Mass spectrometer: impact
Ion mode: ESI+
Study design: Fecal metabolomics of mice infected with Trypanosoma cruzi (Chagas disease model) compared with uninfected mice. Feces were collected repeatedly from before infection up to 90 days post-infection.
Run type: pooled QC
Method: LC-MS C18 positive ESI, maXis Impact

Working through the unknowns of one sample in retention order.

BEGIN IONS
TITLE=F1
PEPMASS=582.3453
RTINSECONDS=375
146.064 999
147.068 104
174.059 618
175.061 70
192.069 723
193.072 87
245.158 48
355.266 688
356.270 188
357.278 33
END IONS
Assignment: The ion is C34H48NO7+. This scan alone may not settle the call. Much of the strong signal is not assigned to this ion.

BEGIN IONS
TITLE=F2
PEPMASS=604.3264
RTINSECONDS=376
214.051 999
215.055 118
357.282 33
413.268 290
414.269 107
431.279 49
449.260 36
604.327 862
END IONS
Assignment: Best ion formula, uncertain: C34H47NNaO7+.
Ranked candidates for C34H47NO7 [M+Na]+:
- CC(CCC(=O)O)C1CCC2C3C(O)CC4CC(OC(=O)CC5C(=O)Nc6ccccc65)CCC4(C)C3CC(O)C12C (in silico): 23%
- not listed: 77%

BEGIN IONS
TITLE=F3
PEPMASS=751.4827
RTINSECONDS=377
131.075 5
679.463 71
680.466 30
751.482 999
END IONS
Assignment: Best ion formula, uncertain: C36H72NaO14+. This ion alone may not settle the call.

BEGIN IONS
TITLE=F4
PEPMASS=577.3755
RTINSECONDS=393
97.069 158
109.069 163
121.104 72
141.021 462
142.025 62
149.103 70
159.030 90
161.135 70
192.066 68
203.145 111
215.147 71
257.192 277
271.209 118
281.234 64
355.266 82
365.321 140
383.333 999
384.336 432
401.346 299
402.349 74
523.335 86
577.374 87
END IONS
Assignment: Mass differences fit C6H8O6 to 401.346. Fragment formulas: 401.346 C27H45O2+, 383.333 C27H43O+, 365.321 C27H41+, 257.192 C18H25O+. Ion C33H53O8+, likely [M+H]+ of C33H52O8; structure open. Likely class: Steroids and steroid derivatives.

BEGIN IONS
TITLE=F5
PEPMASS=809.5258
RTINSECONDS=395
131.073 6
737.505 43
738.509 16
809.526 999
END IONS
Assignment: Ion C39H78NaO15+, likely [M+Na]+ of C39H78O15; structure open. This ion alone may not settle the call.

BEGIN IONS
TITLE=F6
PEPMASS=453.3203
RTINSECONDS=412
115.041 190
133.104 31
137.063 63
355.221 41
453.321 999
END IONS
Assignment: The ion is C24H46NaO6+. This scan alone may not settle the call.

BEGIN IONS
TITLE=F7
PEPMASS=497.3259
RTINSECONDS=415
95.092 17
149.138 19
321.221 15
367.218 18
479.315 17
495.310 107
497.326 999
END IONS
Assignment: Mass differences fit H2O to 479.315. Best ion formula, uncertain: C29H46NaO5+. This scan alone may not settle the call.

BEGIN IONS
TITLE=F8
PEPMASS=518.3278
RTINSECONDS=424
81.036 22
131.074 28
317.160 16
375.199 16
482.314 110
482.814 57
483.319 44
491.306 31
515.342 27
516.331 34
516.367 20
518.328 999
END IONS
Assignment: Best ion formula, uncertain: C26H49NO7P+. This scan alone may not settle the call.

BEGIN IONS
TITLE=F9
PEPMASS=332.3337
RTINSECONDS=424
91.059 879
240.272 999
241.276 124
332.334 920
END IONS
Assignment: The ion is C23H42N+. This scan alone may not settle the call. Much of the strong signal is not assigned to this ion.

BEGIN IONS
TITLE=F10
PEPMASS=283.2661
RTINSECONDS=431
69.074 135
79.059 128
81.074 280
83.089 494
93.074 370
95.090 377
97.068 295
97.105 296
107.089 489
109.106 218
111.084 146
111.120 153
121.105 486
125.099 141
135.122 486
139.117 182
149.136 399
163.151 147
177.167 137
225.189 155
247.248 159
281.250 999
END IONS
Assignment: Best ion formula, uncertain: C18H35O2+. Much of the strong signal is not assigned to this ion.

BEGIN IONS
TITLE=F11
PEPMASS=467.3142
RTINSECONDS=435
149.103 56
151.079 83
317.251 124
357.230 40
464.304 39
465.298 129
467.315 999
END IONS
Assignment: Best ion formula, uncertain: C28H44NaO4+. This scan alone may not settle the call.

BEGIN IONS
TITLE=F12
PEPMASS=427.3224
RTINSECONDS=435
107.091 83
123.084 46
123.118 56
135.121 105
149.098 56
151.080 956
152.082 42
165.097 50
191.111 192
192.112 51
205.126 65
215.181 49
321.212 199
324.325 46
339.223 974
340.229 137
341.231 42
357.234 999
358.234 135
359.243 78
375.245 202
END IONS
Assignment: Fragment formulas: 149.098 C10H13O+, 123.118 C9H15+. Best ion formula, uncertain: C28H43O3+. Much of the strong signal is not assigned to this ion.

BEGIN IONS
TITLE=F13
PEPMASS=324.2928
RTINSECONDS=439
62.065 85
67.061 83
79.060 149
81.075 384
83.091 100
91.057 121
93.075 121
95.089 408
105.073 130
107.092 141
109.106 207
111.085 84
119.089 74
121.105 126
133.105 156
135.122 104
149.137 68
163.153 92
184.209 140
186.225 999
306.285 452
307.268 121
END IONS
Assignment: Mass differences fit NH3 to 307.268. The ion is C20H38NO2+. Much of the strong signal is not assigned to this ion.

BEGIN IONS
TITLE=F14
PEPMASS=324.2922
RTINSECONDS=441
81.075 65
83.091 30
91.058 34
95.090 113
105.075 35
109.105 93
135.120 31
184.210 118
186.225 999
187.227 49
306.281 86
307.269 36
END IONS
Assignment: The ion is C20H38NO2+. Much of the strong signal is not assigned to this ion.

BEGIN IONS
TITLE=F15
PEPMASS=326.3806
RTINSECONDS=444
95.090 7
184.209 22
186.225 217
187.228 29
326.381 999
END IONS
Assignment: Best ion formula, uncertain: C22H48N+. This scan alone may not settle the call.

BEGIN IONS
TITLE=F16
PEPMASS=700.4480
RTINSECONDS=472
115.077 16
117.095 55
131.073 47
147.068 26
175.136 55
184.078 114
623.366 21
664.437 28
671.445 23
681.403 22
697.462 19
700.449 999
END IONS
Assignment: Unassigned.

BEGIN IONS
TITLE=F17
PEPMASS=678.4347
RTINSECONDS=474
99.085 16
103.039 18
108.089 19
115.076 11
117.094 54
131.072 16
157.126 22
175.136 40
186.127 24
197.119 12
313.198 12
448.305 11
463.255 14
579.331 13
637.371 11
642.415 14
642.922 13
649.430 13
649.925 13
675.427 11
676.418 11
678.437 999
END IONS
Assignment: Mass differences fit 2 H2O to 642.415.

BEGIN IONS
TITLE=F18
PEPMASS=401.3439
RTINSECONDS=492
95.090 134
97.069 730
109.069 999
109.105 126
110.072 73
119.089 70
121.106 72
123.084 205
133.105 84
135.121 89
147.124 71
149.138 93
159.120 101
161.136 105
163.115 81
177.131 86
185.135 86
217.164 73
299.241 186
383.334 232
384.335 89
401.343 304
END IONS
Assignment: Mass differences fit H2O to 383.334. Peaks explained: 383.334 C27H43O+, 299.241 C21H31O+, 185.135 C14H17+. Ion C27H45O2+, likely [M+H]+ of C27H44O2; structure open. Much of the strong signal is not assigned to this ion.

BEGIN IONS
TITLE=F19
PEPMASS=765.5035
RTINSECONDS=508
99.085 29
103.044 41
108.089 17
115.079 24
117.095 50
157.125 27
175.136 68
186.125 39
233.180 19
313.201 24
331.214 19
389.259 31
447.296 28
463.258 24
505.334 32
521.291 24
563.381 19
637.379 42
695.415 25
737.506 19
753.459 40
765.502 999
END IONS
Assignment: Mass differences fit CO to 737.506.

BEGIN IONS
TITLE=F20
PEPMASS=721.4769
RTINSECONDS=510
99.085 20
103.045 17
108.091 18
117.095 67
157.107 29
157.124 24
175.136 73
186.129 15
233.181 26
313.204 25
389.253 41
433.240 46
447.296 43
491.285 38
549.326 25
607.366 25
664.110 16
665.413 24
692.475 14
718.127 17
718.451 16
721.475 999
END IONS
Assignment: Mass differences fit C4H8 to 665.413.

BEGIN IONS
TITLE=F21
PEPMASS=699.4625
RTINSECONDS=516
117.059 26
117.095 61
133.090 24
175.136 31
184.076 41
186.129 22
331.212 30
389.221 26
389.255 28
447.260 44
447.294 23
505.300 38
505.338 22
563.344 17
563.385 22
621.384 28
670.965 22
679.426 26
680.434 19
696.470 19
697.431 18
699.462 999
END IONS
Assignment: No annotation.

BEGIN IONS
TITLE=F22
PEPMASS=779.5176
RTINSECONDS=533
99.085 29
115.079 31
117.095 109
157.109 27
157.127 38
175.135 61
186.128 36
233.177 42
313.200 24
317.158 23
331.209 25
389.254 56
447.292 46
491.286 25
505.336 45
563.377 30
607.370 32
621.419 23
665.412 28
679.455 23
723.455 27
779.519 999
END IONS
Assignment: Mass differences fit C4H8 to 723.455.
